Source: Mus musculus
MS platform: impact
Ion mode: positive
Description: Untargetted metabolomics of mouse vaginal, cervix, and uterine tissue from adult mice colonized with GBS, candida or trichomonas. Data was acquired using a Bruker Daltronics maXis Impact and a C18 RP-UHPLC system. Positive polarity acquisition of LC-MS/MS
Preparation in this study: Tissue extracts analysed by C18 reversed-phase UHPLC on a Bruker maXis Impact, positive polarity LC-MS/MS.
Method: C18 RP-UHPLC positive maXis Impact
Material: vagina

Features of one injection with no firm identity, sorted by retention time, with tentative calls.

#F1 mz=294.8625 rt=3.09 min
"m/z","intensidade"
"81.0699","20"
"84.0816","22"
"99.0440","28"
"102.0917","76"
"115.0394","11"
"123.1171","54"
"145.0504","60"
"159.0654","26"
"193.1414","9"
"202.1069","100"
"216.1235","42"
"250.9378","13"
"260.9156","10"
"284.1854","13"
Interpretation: Fragments with one fitting formula: 84.0816 C5H10N+, 81.0699 C6H9+. Possible markers: 84.0816 (lysine or pipecolate immonium).

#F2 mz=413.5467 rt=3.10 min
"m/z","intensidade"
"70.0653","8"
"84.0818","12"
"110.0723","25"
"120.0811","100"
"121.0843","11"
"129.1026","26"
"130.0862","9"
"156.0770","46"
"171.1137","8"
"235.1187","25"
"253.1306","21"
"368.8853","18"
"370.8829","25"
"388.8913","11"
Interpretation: Reads as inorganic or metal-containing ion. A better scan would help confirm this.

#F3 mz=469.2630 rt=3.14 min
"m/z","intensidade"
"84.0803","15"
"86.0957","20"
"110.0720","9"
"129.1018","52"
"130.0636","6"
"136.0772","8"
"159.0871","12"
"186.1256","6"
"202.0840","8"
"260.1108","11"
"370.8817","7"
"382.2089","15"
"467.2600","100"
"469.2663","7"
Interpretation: Fragments with one fitting formula: 136.0772 C8H10NO+, 86.0957 C5H12N+, 84.0803 C5H10N+. Possible markers: 86.0957 (leucine or isoleucine immonium), 84.0803 (lysine or pipecolate immonium).

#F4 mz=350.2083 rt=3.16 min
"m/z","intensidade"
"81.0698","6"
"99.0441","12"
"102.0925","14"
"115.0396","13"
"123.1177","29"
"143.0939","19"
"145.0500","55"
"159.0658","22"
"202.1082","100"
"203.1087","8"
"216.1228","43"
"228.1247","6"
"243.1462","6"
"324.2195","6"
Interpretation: Likely formula C18H27N3O4 ([M+H]+, ion C18H28N3O4+). A better scan would help confirm this.
Structure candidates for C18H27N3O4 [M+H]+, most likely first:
- Leu-Ala-Phe, CC(C)CC(N)C(=O)NC(C)C(=O)NC(Cc1ccccc1)C(=O)O, p=0.06
- Phe-Ala-Ile, CCC(C)C(NC(=O)C(C)NC(=O)C(N)Cc1ccccc1)C(=O)O, p=0.06
- Phe-Ile-Ala, CCC(C)C(NC(=O)C(N)Cc1ccccc1)C(=O)NC(C)C(=O)O, p=0.04
- Ala-Phe-Leu, CC(C)CC(NC(=O)C(Cc1ccccc1)NC(=O)C(C)N)C(=O)O, p=0.04
- Phe-Leu-Ala, CC(C)CC(NC(=O)C(N)Cc1ccccc1)C(=O)NC(C)C(=O)O, p=0.04
- not listed, p=0.76
Assigned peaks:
- 228.1247 = C11H18NO4+
- 216.1228 = C10H18NO4+
- 202.1082 = C9H16NO4+
- 159.0658 = C7H11O4+
- 145.0500 = C6H9O4+
- 123.1177 = C9H15+
- 115.0396 = C5H7O3+
- 102.0925 = C5H12NO+
- 99.0441 = C5H7O2+
- 81.0698 = C6H9+

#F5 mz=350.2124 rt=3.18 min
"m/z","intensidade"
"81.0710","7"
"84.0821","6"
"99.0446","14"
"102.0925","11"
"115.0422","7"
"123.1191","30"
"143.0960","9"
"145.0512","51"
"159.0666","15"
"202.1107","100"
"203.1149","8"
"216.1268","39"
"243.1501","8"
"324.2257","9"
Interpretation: Fragments with one fitting formula: 102.0925 C5H12NO+, 84.0821 C5H10N+, 81.0710 C6H9+.

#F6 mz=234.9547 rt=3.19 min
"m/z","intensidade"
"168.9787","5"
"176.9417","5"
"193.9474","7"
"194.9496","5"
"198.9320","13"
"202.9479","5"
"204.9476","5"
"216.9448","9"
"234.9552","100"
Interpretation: Reads as inorganic or metal-containing ion.

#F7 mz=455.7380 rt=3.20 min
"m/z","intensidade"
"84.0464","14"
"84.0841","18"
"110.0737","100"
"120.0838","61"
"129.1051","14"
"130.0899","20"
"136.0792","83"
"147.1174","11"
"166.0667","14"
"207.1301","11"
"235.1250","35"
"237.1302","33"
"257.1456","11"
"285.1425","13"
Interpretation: Fragments with one fitting formula: 147.1174 C11H15+.

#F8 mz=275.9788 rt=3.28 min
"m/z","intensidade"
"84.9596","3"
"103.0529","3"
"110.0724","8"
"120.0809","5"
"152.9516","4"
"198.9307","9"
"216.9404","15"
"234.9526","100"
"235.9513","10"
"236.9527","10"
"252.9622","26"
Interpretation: Reads as inorganic or metal-containing ion.
